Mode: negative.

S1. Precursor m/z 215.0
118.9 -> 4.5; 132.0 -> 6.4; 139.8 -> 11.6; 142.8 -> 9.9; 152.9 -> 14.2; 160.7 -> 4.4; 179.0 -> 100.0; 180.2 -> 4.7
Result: Tentative composition C5H12O7P-. The call may need more than this one scan. Elutes at 341 s. CE 35.

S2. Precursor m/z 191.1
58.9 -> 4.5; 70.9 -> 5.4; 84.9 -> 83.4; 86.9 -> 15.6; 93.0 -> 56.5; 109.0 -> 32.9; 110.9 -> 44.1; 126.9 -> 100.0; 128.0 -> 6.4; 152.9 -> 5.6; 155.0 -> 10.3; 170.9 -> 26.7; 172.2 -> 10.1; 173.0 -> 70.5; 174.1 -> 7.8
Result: Tentative composition C7H11O6-. The call may need more than this one scan. Elutes at 365 s. CE 35.

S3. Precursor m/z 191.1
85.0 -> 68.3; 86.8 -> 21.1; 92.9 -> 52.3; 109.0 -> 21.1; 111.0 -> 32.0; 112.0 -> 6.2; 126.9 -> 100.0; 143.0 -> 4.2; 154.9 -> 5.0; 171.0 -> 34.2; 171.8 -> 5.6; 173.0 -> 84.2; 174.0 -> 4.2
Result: Tentative composition C7H11O6-. The call may need more than this one scan. Elutes at 366 s. CE 35.

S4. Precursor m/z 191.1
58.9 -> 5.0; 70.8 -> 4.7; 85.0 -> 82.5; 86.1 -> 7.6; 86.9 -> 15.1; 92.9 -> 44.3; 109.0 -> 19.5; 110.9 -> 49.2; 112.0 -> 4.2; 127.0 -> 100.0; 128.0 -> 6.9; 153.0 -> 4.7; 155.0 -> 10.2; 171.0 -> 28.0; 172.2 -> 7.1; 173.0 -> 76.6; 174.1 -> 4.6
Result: Tentative composition C7H11O6-. The call may need more than this one scan. Elutes at 367 s. CE 35.

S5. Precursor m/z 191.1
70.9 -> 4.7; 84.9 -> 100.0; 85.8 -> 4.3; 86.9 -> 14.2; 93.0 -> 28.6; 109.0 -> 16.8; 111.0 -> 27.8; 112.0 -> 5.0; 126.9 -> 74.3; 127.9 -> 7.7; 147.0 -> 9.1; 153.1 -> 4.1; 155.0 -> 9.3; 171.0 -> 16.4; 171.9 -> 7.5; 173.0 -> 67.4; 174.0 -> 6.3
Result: Tentative composition C7H11O6-. The call may need more than this one scan. Elutes at 370 s. CE 35.

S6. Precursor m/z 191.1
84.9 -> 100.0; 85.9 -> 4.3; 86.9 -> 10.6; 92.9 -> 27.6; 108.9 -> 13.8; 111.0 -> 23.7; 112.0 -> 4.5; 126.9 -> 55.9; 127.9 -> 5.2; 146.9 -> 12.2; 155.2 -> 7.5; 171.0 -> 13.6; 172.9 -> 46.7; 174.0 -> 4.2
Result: Tentative composition C7H11O6-. The call may need more than this one scan. Elutes at 371 s. CE 35.

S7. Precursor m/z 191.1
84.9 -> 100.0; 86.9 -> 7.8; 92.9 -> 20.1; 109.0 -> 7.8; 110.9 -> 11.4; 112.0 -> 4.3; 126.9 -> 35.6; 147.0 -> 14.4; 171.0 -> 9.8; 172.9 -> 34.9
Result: Tentative composition C7H11O6-. The call may need more than this one scan. Elutes at 373 s. CE 35.

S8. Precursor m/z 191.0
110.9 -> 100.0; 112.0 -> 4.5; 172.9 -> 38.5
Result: Tentative composition C6H7O7-. The call may need more than this one scan. Elutes at 430 s. CE 35.

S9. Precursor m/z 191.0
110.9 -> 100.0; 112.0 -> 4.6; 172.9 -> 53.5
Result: Tentative composition C6H7O7-. The call may need more than this one scan. Elutes at 442 s. CE 35.

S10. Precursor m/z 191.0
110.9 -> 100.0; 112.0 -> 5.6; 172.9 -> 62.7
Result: Tentative composition C6H7O7-. The call may need more than this one scan. Elutes at 444 s. CE 35.

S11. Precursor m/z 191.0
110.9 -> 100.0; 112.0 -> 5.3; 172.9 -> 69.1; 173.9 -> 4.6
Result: Tentative composition C6H7O7-. The call may need more than this one scan. Elutes at 446 s. CE 35.

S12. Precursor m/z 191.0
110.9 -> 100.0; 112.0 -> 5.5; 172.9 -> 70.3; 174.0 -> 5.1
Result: Tentative composition C6H7O7-. The call may need more than this one scan. Elutes at 448 s. CE 35.

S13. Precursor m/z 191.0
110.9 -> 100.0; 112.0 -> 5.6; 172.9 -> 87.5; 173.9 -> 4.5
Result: Tentative composition C6H7O7-. The call may need more than this one scan. Elutes at 450 s. CE 35.

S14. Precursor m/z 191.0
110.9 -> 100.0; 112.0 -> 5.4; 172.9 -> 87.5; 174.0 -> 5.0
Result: Tentative composition C6H7O7-. The call may need more than this one scan. Elutes at 452 s. CE 35.

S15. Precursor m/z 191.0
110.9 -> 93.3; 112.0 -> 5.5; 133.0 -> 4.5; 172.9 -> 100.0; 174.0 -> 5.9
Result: Tentative composition C6H7O7-. The call may need more than this one scan. Elutes at 455 s. CE 35.

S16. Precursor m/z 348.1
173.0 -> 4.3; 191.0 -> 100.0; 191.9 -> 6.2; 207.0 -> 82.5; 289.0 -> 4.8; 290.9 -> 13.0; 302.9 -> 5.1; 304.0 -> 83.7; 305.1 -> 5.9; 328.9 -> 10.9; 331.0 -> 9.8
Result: Tentative composition C16H18N3O4S-. The call may need more than this one scan. Elutes at 456 s. CE 35.

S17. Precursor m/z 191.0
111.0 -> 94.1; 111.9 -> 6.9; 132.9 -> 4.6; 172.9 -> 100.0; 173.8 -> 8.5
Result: Tentative composition C6H7O7-. The call may need more than this one scan. Elutes at 457 s. CE 35.

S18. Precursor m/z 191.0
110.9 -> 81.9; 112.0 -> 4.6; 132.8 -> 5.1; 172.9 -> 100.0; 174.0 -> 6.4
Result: Tentative composition C6H7O7-. The call may need more than this one scan. Elutes at 459 s. CE 35.

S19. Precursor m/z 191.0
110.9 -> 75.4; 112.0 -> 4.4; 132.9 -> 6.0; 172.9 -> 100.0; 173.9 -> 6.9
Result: Tentative composition C6H7O7-. The call may need more than this one scan. Elutes at 462 s. CE 35.

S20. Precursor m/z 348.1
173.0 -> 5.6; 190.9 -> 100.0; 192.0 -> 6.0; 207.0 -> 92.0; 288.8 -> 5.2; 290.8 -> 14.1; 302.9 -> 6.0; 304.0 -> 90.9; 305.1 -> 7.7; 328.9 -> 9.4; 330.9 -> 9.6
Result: Tentative composition C16H18N3O4S-. The call may need more than this one scan. Elutes at 465 s. CE 35.

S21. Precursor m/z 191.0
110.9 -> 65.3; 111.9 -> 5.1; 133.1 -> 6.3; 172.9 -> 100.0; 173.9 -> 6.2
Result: Tentative composition C6H7O7-. The call may need more than this one scan. Elutes at 466 s. CE 35.

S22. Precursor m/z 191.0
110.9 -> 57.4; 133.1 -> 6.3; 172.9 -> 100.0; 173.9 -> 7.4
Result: Tentative composition C6H7O7-. The call may need more than this one scan. Elutes at 468 s. CE 35.

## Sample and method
Acquired on: Thermo Scientific LTQ FT
Accession: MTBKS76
